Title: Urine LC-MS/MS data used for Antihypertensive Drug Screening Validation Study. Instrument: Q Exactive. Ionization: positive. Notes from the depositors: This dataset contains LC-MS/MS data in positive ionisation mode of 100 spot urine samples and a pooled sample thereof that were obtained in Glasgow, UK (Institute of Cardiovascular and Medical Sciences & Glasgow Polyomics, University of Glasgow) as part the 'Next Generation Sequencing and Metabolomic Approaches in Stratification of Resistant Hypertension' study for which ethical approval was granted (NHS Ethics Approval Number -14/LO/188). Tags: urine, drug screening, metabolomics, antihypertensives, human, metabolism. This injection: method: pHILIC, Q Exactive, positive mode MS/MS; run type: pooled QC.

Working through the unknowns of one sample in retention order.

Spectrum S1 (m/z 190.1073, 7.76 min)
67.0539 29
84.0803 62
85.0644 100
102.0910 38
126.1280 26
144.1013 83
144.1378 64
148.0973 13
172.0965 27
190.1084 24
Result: Fragments with one fitting formula: 172.0965 C8H14NO3+, 148.0973 C6H14NO3+, 102.0910 C5H12NO+, 85.0644 C5H9O+, 67.0539 C5H7+. No formula scored well. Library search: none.

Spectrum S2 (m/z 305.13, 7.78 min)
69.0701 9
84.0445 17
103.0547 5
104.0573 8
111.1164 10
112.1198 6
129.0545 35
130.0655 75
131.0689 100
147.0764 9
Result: Fragments with one fitting formula: 147.0764 C5H11N2O3+, 130.0655 C9H8N+, 111.1164 C8H15+, 103.0547 C8H7+, 84.0445 C4H6NO+, 69.0701 C5H9+. Often a marker: 130.0655 (indole methylene), 84.0445 (glutamate or glutamine fragment); isomers are possible. No formula scored well. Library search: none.

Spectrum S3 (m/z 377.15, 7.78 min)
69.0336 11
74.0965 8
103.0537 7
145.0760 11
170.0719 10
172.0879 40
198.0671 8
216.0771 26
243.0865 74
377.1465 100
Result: Fragments with one fitting formula: 145.0760 C9H9N2+, 74.0965 C4H12N+, 69.0336 C4H5O+. No formula scored well. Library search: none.

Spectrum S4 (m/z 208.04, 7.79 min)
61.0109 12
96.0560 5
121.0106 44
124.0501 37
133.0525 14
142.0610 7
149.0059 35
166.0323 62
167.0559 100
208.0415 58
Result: Fragments with one fitting formula: 142.0610 C5H8N3O2+, 96.0560 C4H6N3+. No formula scored well. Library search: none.

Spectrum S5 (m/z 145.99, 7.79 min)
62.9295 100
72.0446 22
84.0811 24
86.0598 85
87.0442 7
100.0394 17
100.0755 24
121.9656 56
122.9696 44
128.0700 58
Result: Likely inorganic or metal-containing ion. Estimated probability 0.80.

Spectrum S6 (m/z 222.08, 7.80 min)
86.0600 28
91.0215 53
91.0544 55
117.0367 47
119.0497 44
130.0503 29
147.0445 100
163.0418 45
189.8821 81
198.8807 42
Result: Fragments with one fitting formula: 130.0503 C5H8NO3+, 91.0544 C7H7+, 86.0600 C4H8NO+. Often a marker: 91.0544 (benzyl or tropylium); isomers are possible. No formula scored well. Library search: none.

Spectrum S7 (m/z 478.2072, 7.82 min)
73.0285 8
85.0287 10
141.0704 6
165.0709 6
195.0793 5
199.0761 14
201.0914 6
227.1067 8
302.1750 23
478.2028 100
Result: Fragments with one fitting formula: 141.0704 C11H9+, 85.0287 C4H5O2+, 73.0285 C3H5O2+. No formula scored well. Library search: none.

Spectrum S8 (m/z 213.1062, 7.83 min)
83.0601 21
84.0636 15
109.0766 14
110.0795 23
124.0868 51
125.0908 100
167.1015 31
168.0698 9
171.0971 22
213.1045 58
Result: Ion formula C9H14N3O3+; adduct and structure open. The selected precursor is its M+1 isotope peak.

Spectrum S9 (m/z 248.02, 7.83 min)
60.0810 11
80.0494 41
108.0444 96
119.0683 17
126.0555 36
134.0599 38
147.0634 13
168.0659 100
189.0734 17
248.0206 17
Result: Fragments with one fitting formula: 108.0444 C6H6NO+. No formula scored well. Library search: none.

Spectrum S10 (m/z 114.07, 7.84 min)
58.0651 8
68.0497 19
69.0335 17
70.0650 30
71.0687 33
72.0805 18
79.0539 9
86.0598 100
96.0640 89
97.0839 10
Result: No formula scored well. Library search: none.

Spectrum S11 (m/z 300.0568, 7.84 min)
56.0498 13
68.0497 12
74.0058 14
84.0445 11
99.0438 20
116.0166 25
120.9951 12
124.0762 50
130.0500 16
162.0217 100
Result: Fragments with one fitting formula: 99.0438 C5H7O2+, 84.0445 C4H6NO+, 68.0497 C4H6N+, 56.0498 C3H6N+. No formula scored well. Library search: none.

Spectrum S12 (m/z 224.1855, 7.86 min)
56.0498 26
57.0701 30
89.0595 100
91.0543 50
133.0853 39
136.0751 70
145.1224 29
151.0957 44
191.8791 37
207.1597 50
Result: No formula scored well. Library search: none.

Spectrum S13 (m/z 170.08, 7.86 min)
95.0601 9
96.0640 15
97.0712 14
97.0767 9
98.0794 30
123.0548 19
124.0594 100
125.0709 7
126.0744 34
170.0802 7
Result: Fragments with one fitting formula: 125.0709 C6H9N2O+, 95.0601 C5H7N2+. No formula scored well. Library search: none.

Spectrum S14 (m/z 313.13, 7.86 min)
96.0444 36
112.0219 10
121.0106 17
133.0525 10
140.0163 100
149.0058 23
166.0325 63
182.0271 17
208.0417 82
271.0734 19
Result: Fragments with one fitting formula: 96.0444 C5H6NO+. No formula scored well. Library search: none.

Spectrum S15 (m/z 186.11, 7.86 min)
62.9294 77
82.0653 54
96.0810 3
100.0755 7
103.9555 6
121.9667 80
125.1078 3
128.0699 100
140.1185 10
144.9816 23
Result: Fragments with one fitting formula: 140.1185 C7H14N3+. No formula scored well. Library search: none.
